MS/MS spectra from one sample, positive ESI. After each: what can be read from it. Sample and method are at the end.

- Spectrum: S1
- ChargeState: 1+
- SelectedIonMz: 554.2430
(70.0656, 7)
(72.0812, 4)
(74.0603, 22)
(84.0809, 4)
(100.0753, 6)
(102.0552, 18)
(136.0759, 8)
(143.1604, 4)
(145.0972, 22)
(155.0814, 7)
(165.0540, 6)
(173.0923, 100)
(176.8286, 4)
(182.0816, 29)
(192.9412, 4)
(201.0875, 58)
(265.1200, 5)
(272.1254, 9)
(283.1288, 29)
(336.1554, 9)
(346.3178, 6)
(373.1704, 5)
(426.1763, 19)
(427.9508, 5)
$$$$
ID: Likely formula C22H37N5O10 ([M+Na]+, ion C22H37N5NaO10+). Another ion of the same compound would help confirm this. (p = 0.85). It comes off at 0.7 min.
Peaks: m/z 373.1704 C13H26N4NaO7+; m/z 336.1554 C16H22N3O5+; m/z 283.1288 C13H19N2O5+; m/z 265.1200 C16H18NaO2+; m/z 201.0875 C8H13N2O4+; m/z 182.0816 C9H12NO3+; m/z 173.0923 C7H13N2O3+; m/z 165.0540 C9H9O3+; m/z 155.0814 C7H11N2O2+; m/z 145.0972 C6H13N2O2+; m/z 136.0759 C8H10NO+; m/z 102.0552 C4H8NO2+; m/z 100.0753 C5H10NO+; m/z 84.0809 C5H10N+; m/z 74.0603 C3H8NO+; m/z 72.0812 C4H10N+; m/z 70.0656 C4H8N+

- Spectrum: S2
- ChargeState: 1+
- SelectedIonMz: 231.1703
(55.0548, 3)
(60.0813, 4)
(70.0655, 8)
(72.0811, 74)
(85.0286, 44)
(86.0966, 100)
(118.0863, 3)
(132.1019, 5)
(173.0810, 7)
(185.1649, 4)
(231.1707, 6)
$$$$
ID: [M+H]+ of C11H22N2O3; a weak lead is ValylIsoleucine, CCC(C)C(NC(=O)C(N)C(C)C)C(=O)O or something close to it. (p = 0.52). It comes off at 0.7 min.
Peaks: m/z 231.1707 C11H23N2O3+ precursor; m/z 132.1019 C6H14NO2+; m/z 86.0966 C5H12N+; m/z 85.0286 C4H5O2+; m/z 72.0811 C4H10N+; m/z 70.0655 C4H8N+; m/z 60.0813 C3H10N+

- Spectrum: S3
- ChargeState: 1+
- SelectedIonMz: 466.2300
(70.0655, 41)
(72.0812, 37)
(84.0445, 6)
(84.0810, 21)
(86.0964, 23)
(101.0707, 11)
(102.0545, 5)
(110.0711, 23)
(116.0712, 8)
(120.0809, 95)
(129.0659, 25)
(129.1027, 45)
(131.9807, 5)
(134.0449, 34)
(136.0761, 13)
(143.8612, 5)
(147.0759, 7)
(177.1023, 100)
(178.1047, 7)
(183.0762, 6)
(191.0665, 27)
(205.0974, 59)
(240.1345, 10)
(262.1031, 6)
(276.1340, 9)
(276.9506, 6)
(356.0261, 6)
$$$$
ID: Best ion formula, uncertain: C21H32N5O7+. Another ion of the same compound would help confirm this. (p = 0.67). It comes off at 0.8 min.
Peaks: m/z 276.1340 C14H18N3O3+; m/z 262.1031 C9H16N3O6+; m/z 240.1345 C11H18N3O3+; m/z 205.0974 C11H13N2O2+; m/z 191.0665 C6H11N2O5+; m/z 183.0762 C8H11N2O3+; m/z 177.1023 C10H13N2O+; m/z 147.0759 C5H11N2O3+; m/z 136.0761 C8H10NO+; m/z 134.0449 C4H8NO4+; m/z 129.1027 C6H13N2O+; m/z 129.0659 C5H9N2O2+; m/z 120.0809 C8H10N+; m/z 116.0712 C5H10NO2+; m/z 110.0711 C5H8N3+; m/z 102.0545 C4H8NO2+; m/z 101.0707 C4H9N2O+; m/z 86.0964 C5H12N+; m/z 84.0810 C5H10N+; m/z 84.0445 C4H6NO+; m/z 72.0812 C4H10N+; m/z 70.0655 C4H8N+

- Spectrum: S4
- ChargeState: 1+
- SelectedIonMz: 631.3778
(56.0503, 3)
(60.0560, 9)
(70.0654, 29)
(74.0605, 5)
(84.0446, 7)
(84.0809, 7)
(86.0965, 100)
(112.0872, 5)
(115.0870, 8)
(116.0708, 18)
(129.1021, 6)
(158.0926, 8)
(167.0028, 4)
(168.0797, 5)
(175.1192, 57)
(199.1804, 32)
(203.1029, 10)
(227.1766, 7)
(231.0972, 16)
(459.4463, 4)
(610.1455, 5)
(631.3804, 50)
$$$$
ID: Likely formula C27H50N8O9 ([M+H]+, ion C27H51N8O9+). (p = 0.86). It comes off at 0.8 min.
Peaks: m/z 631.3804 C27H51N8O9+ precursor; m/z 231.0972 C9H15N2O5+; m/z 227.1766 C12H23N2O2+; m/z 203.1029 C8H15N2O4+; m/z 199.1804 C11H23N2O+; m/z 175.1192 C6H15N4O2+; m/z 158.0926 C6H12N3O2+; m/z 129.1021 C6H13N2O+; m/z 116.0708 C5H10NO2+; m/z 115.0870 C5H11N2O+; m/z 112.0872 C5H10N3+; m/z 86.0965 C5H12N+; m/z 84.0809 C5H10N+; m/z 84.0446 C4H6NO+; m/z 74.0605 C3H8NO+; m/z 70.0654 C4H8N+

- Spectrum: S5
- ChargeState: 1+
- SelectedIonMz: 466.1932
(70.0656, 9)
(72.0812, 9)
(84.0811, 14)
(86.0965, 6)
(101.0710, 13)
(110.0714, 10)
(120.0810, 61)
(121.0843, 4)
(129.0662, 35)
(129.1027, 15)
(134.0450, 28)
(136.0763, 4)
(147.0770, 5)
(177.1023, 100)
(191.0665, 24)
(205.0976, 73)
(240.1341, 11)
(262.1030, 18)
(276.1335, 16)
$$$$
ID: [M+H]+ of C20H27N5O8; a weak lead is CC(NC(=O)C(Cc1ccccc1)NC(=O)CN)C(=O)NCC(=O)NC(CC(=O)O)C(=O)O or something close to it. A better scan would help confirm this. (p = 0.56). It comes off at 0.8 min.
Peaks: m/z 262.1030 C9H16N3O6+; m/z 240.1341 C11H18N3O3+; m/z 205.0976 C11H13N2O2+; m/z 191.0665 C6H11N2O5+; m/z 177.1023 C10H13N2O+; m/z 147.0770 C5H11N2O3+; m/z 136.0763 C8H10NO+; m/z 134.0450 C4H8NO4+; m/z 129.1027 C6H13N2O+; m/z 129.0662 C5H9N2O2+; m/z 120.0810 C8H10N+; m/z 110.0714 C5H8N3+; m/z 101.0710 C4H9N2O+; m/z 86.0965 C5H12N+; m/z 84.0811 C5H10N+; m/z 72.0812 C4H10N+; m/z 70.0656 C4H8N+
Structure candidates for C20H27N5O8 [M+H]+, most likely first: CC(NC(=O)C(Cc1ccccc1)NC(=O)CN)C(=O)NCC(=O)NC(CC(=O)O)C(=O)O, p=56%; other, p=44%

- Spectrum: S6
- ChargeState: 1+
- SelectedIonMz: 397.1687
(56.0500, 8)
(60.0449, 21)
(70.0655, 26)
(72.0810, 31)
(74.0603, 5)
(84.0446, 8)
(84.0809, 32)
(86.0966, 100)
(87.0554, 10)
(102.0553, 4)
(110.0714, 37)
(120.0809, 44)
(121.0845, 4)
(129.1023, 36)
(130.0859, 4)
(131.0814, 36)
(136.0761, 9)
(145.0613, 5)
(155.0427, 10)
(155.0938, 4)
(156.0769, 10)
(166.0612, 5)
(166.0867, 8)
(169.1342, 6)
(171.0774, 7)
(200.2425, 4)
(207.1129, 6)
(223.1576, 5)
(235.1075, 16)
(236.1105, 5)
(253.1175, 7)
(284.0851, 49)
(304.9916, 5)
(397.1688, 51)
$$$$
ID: Best ion formula, uncertain: C15H26N4NaO7+. (p = 0.67). It comes off at 0.8 min.
Peaks: m/z 397.1688 C15H26N4NaO7+ precursor; m/z 284.0851 C9H15N3NaO6+; m/z 235.1075 C12H15N2O3+; m/z 207.1129 C11H15N2O2+; m/z 169.1342 C9H17N2O+; m/z 166.0867 C9H12NO2+; m/z 166.0612 C7H8N3O2+; m/z 156.0769 C6H10N3O2+; m/z 155.0938 C6H11N4O+; m/z 155.0427 C4H8N2NaO3+; m/z 145.0613 C5H9N2O3+; m/z 136.0761 C8H10NO+; m/z 131.0814 C5H11N2O2+; m/z 130.0859 C6H12NO2+; m/z 129.1023 C6H13N2O+; m/z 120.0809 C8H10N+; m/z 110.0714 C5H8N3+; m/z 87.0554 C3H7N2O+; m/z 86.0966 C5H12N+; m/z 84.0809 C5H10N+; m/z 84.0446 C4H6NO+; m/z 74.0603 C3H8NO+; m/z 72.0810 C4H10N+; m/z 70.0655 C4H8N+; m/z 60.0449 C2H6NO+; m/z 56.0500 C3H6N+

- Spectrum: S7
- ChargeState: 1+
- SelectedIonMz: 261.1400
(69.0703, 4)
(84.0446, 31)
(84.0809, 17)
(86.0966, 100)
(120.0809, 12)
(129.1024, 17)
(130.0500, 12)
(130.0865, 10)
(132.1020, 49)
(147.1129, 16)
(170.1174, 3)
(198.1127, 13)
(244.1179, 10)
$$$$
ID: Small ions: 147.1129 C6H15N2O2+, 132.1020 C6H14NO2+, 130.0865 C6H12NO2+, 129.1024 C6H13N2O+, 86.0966 C5H12N+, 84.0809 C5H10N+, 84.0446 C4H6NO+. Commonly read as 86.0966 (leucine or isoleucine immonium), 84.0809 (lysine or pipecolate immonium), 84.0446 (glutamate or glutamine fragment), though other structures fit. It comes off at 0.9 min.

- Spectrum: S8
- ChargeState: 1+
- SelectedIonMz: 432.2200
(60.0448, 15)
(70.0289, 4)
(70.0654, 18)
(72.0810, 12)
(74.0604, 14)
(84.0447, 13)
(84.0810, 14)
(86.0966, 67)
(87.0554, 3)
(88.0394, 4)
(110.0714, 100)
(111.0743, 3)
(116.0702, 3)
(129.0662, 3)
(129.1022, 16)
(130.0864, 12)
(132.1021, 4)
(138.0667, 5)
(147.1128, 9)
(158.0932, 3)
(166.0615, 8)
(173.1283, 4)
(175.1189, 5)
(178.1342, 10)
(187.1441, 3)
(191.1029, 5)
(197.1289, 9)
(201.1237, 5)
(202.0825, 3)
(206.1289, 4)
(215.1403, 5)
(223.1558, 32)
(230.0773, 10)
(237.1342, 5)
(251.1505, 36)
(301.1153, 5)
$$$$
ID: Small ions: 147.1128 C6H15N2O2+, 130.0864 C6H12NO2+, 129.1022 C6H13N2O+, 110.0714 C5H8N3+, 86.0966 C5H12N+, 84.0810 C5H10N+, 84.0447 C4H6NO+, 74.0604 C3H8NO+, 72.0810 C4H10N+, 70.0654 C4H8N+, 60.0448 C2H6NO+. Commonly read as 110.0714 (histidine immonium), 86.0966 (leucine or isoleucine immonium), 70.0654 (proline immonium), though other structures fit. It comes off at 0.9 min.

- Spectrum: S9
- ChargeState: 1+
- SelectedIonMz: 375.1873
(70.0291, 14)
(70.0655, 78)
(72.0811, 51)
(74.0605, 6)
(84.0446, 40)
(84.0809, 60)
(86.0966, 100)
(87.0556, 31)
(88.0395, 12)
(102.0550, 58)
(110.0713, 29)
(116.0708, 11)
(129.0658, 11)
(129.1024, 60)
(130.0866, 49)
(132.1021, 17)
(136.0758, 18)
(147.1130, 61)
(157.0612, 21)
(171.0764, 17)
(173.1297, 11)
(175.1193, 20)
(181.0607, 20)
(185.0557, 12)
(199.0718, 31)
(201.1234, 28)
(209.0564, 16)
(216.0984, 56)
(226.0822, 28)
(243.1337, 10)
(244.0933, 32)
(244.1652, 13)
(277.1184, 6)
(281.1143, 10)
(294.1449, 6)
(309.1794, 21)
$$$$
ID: Likely formula C15H26N4O7 ([M+H]+, ion C15H27N4O7+). A better scan would help confirm this. (p = 0.93). It comes off at 0.9 min.
Peaks: m/z 294.1449 C14H20N3O4+; m/z 281.1143 C13H17N2O5+; m/z 277.1184 C14H17N2O4+; m/z 244.1652 C11H22N3O3+; m/z 244.0933 C9H14N3O5+; m/z 243.1337 C11H19N2O4+; m/z 226.0822 C9H12N3O4+; m/z 216.0984 C8H14N3O4+; m/z 201.1234 C9H17N2O3+; m/z 199.0718 C8H11N2O4+; m/z 185.0557 C7H9N2O4+; m/z 181.0607 C8H9N2O3+; m/z 175.1193 C6H15N4O2+; m/z 173.1297 C8H17N2O2+; m/z 171.0764 C7H11N2O3+; m/z 157.0612 C6H9N2O3+; m/z 147.1130 C6H15N2O2+; m/z 136.0758 C8H10NO+; m/z 132.1021 C6H14NO2+; m/z 130.0866 C6H12NO2+; m/z 129.1024 C6H13N2O+; m/z 129.0658 C5H9N2O2+; m/z 116.0708 C5H10NO2+; m/z 110.0713 C5H8N3+; m/z 102.0550 C4H8NO2+; m/z 88.0395 C3H6NO2+; m/z 87.0556 C3H7N2O+; m/z 86.0966 C5H12N+; m/z 84.0809 C5H10N+; m/z 84.0446 C4H6NO+; m/z 74.0605 C3H8NO+; m/z 72.0811 C4H10N+; m/z 70.0655 C4H8N+; m/z 70.0291 C3H4NO+
Structure candidates for C15H26N4O7 [M+H]+, most likely first: Asn-Glu-Ile, CCC(C)C(NC(=O)C(CCC(=O)O)NC(=O)C(N)CC(N)=O)C(=O)O, p=8%; Asn-Glu-Leu, CC(C)CC(NC(=O)C(CCC(=O)O)NC(=O)C(N)CC(N)=O)C(=O)O, p=6%; other, p=86%

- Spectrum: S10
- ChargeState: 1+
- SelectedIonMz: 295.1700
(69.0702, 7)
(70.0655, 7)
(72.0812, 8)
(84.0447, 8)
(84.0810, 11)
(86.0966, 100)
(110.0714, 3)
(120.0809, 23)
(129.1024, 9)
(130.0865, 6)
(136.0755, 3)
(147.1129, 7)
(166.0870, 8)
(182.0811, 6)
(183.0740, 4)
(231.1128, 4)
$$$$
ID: Small ions: 147.1129 C6H15N2O2+, 130.0865 C6H12NO2+, 129.1024 C6H13N2O+, 120.0809 C8H10N+, 86.0966 C5H12N+, 84.0810 C5H10N+, 84.0447 C4H6NO+, 72.0812 C4H10N+, 70.0655 C4H8N+, 69.0702 C5H9+. Commonly read as 120.0809 (phenylalanine immonium), 86.0966 (leucine or isoleucine immonium), though other structures fit. It comes off at 0.9 min.

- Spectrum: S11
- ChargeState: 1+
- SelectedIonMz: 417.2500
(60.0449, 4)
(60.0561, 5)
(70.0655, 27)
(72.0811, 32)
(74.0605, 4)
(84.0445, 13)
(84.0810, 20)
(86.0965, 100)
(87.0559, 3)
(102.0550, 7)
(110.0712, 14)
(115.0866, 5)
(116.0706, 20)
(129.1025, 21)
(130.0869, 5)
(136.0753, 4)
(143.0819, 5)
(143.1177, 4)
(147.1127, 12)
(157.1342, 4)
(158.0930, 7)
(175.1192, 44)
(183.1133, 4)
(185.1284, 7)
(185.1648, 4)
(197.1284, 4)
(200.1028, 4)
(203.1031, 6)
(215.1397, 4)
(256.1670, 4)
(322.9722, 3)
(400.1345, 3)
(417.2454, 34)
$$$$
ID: Tentative formulas, best first: C22H33N4O4+ 0.24. Small ions: 147.1127 C6H15N2O2+, 143.0819 C6H11N2O2+, 130.0869 C6H12NO2+, 129.1025 C6H13N2O+, 116.0706 C5H10NO2+, 110.0712 C5H8N3+, 102.0550 C4H8NO2+, 86.0965 C5H12N+, 84.0810 C5H10N+, 84.0445 C4H6NO+, 72.0811 C4H10N+, 70.0655 C4H8N+. Commonly read as 86.0965 (leucine or isoleucine immonium), 84.0810 (lysine or pipecolate immonium), 70.0655 (proline immonium), though other structures fit. It comes off at 0.9 min.

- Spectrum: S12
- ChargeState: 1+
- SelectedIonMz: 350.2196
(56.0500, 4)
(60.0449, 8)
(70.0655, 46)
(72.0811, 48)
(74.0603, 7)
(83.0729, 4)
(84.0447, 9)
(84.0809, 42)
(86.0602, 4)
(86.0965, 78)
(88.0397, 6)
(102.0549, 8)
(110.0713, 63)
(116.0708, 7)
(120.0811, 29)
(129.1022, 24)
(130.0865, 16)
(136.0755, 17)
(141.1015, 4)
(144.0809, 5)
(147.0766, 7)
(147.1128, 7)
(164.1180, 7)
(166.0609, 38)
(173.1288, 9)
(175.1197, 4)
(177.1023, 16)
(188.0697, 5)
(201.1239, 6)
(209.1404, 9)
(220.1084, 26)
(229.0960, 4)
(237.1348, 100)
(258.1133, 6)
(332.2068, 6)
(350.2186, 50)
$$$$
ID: Best ion formula, uncertain: C17H28N5O3+. (p = 0.74). It comes off at 1.0 min.
Peaks: m/z 350.2186 C17H28N5O3+ precursor; m/z 237.1348 C11H17N4O2+; m/z 220.1084 C11H14N3O2+; m/z 209.1404 C10H17N4O+; m/z 201.1239 C9H17N2O3+; m/z 177.1023 C10H13N2O+; m/z 175.1197 C6H15N4O2+; m/z 173.1288 C8H17N2O2+; m/z 166.0609 C7H8N3O2+; m/z 164.1180 C9H14N3+; m/z 147.1128 C6H15N2O2+; m/z 147.0766 C5H11N2O3+; m/z 144.0809 C10H10N+; m/z 136.0755 C8H10NO+; m/z 130.0865 C6H12NO2+; m/z 129.1022 C6H13N2O+; m/z 120.0811 C8H10N+; m/z 116.0708 C5H10NO2+; m/z 110.0713 C5H8N3+; m/z 102.0549 C4H8NO2+; m/z 88.0397 C3H6NO2+; m/z 86.0965 C5H12N+; m/z 84.0809 C5H10N+; m/z 84.0447 C4H6NO+; m/z 74.0603 C3H8NO+; m/z 72.0811 C4H10N+; m/z 70.0655 C4H8N+; m/z 60.0449 C2H6NO+; m/z 56.0500 C3H6N+

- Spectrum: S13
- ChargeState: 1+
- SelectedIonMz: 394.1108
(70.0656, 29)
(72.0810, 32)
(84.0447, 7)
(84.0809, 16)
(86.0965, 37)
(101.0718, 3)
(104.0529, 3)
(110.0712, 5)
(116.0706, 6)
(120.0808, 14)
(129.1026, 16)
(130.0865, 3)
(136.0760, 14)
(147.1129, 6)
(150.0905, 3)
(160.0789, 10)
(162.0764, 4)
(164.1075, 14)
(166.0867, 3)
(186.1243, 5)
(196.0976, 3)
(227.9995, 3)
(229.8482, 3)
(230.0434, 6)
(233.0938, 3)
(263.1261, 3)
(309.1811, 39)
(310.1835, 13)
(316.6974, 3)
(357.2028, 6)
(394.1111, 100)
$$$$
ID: Small ions: 166.0867 C9H12NO2+, 164.1075 C10H14NO+, 162.0764 C6H12NO4+, 147.1129 C6H15N2O2+, 136.0760 C8H10NO+, 130.0865 C6H12NO2+, 129.1026 C6H13N2O+, 120.0808 C8H10N+, 116.0706 C5H10NO2+, 110.0712 C5H8N3+, 86.0965 C5H12N+, 84.0809 C5H10N+, 84.0447 C4H6NO+, 72.0810 C4H10N+, 70.0656 C4H8N+. Commonly read as 136.0760 (tyrosine immonium), 120.0808 (phenylalanine immonium), 86.0965 (leucine or isoleucine immonium), though other structures fit. It comes off at 1.0 min.

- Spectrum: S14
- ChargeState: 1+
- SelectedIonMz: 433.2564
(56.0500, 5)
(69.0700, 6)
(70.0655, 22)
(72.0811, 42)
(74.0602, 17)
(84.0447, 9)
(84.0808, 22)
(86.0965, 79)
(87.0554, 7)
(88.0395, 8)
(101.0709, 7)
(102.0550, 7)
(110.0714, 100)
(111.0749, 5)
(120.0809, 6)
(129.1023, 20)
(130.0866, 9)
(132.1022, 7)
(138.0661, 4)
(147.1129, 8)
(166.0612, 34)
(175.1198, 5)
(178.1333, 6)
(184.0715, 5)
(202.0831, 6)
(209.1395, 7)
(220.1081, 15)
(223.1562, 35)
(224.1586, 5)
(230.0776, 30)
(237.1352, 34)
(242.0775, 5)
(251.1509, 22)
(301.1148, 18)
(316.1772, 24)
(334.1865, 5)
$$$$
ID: Small ions: 147.1129 C6H15N2O2+, 132.1022 C6H14NO2+, 130.0866 C6H12NO2+, 129.1023 C6H13N2O+, 120.0809 C8H10N+, 110.0714 C5H8N3+, 102.0550 C4H8NO2+, 101.0709 C4H9N2O+, 88.0395 C3H6NO2+, 87.0554 C3H7N2O+, 86.0965 C5H12N+, 84.0808 C5H10N+, 84.0447 C4H6NO+, 74.0602 C3H8NO+, 72.0811 C4H10N+, 70.0655 C4H8N+, 69.0700 C5H9+, 56.0500 C3H6N+. Commonly read as 110.0714 (histidine immonium), 84.0808 (lysine or pipecolate immonium), 70.0655 (proline immonium), though other structures fit. It comes off at 1.0 min.

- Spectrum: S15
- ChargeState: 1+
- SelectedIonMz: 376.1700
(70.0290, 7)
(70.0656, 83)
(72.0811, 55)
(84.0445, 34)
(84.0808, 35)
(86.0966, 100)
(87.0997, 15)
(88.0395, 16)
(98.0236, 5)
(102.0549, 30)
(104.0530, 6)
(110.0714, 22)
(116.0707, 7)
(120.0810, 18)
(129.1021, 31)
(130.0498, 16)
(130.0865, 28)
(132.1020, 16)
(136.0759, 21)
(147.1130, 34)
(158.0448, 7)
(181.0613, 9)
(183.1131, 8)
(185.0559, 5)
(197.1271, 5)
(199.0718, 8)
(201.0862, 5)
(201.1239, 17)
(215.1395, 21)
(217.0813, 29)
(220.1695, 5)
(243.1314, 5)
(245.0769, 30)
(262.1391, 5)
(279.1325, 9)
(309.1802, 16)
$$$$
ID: Likely formula C15H25N3O8 ([M+H]+, ion C15H26N3O8+). (p = 0.93). It comes off at 1.0 min.
Peaks: m/z 262.1391 C10H20N3O5+; m/z 245.0769 C9H13N2O6+; m/z 220.1695 C14H22NO+; m/z 217.0813 C8H13N2O5+; m/z 215.1395 C10H19N2O3+; m/z 201.1239 C9H17N2O3+; m/z 199.0718 C8H11N2O4+; m/z 185.0559 C7H9N2O4+; m/z 183.1131 C9H15N2O2+; m/z 181.0613 C8H9N2O3+; m/z 158.0448 C6H8NO4+; m/z 147.1130 C6H15N2O2+; m/z 136.0759 C8H10NO+; m/z 132.1020 C6H14NO2+; m/z 130.0865 C6H12NO2+; m/z 130.0498 C5H8NO3+; m/z 129.1021 C6H13N2O+; m/z 120.0810 C8H10N+; m/z 116.0707 C5H10NO2+; m/z 110.0714 C5H8N3+; m/z 102.0549 C4H8NO2+; m/z 98.0236 C4H4NO2+; m/z 88.0395 C3H6NO2+; m/z 86.0966 C5H12N+; m/z 84.0808 C5H10N+; m/z 84.0445 C4H6NO+; m/z 72.0811 C4H10N+; m/z 70.0656 C4H8N+; m/z 70.0290 C3H4NO+
Structure candidates for C15H25N3O8 [M+H]+, most likely first: Asp-Glu-Ile, CCC(C)C(NC(=O)C(CCC(=O)O)NC(=O)C(N)CC(=O)O)C(=O)O, p=12%; Asp-Glu-Leu, CC(C)CC(NC(=O)C(CCC(=O)O)NC(=O)C(N)CC(=O)O)C(=O)O, p=10%; Glu-Asp-Leu, CC(C)CC(NC(=O)C(CC(=O)O)NC(=O)C(N)CCC(=O)O)C(=O)O, p=3%; other, p=75%

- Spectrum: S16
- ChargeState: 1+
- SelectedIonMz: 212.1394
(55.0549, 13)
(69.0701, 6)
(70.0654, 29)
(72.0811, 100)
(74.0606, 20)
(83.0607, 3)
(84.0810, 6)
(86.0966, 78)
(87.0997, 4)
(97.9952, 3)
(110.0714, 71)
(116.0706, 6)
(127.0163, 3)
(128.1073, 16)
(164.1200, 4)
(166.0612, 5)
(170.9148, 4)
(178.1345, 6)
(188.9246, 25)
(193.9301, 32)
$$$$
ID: Best ion formula, uncertain: C10H18N3O2+. (p = 0.75). It comes off at 1.0 min.
Peaks: m/z 128.1073 C7H14NO+; m/z 116.0706 C5H10NO2+; m/z 110.0714 C5H8N3+; m/z 86.0966 C5H12N+; m/z 84.0810 C5H10N+; m/z 74.0606 C3H8NO+; m/z 72.0811 C4H10N+; m/z 70.0654 C4H8N+; m/z 69.0701 C5H9+; m/z 55.0549 C4H7+

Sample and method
Organism: Mus musculus
MS platform: Q Exactive
Study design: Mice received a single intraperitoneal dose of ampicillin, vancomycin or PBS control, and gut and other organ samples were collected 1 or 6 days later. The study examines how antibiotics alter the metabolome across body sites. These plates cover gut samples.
Sample metadata: method: reverse phase C18, positive ESI, Q Exactive; extract: methanol-water (1:1); material: colon
Project: ABX 3D Mouse Plates 1-16
